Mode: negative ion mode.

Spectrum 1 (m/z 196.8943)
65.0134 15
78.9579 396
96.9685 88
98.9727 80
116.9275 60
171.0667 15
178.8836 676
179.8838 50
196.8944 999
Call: Likely inorganic or metal-containing ion. (p = 0.80).

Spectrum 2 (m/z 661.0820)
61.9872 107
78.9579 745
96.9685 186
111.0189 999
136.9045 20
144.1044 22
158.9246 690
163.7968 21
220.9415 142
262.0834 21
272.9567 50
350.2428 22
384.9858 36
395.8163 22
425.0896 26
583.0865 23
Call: Likely inorganic or metal-containing ion. (p = 0.65).

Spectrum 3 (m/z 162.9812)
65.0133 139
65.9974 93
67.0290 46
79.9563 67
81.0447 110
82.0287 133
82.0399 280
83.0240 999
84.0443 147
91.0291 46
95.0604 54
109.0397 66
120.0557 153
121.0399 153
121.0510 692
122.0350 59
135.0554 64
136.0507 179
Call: Mass differences fit SO3 to 83.0240. Formula: undetermined. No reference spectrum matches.

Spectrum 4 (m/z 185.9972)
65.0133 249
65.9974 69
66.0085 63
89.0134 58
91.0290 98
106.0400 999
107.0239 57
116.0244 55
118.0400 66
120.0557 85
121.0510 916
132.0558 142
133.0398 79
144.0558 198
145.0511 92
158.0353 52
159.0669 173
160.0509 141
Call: Mass differences fit SO3 to 106.0400. Formula: undetermined. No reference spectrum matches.

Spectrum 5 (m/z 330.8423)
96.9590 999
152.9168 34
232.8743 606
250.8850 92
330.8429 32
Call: Likely inorganic or metal-containing ion. (p = 0.80).

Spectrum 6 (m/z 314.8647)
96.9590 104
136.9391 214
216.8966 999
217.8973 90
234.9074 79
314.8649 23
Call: Likely inorganic or metal-containing ion. (p = 0.80).

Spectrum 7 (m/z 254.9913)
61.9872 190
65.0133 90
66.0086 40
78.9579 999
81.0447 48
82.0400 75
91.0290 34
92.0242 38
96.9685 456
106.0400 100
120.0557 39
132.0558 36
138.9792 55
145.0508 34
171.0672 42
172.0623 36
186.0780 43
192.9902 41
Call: Best ion formula, uncertain: C6H8O9P-.
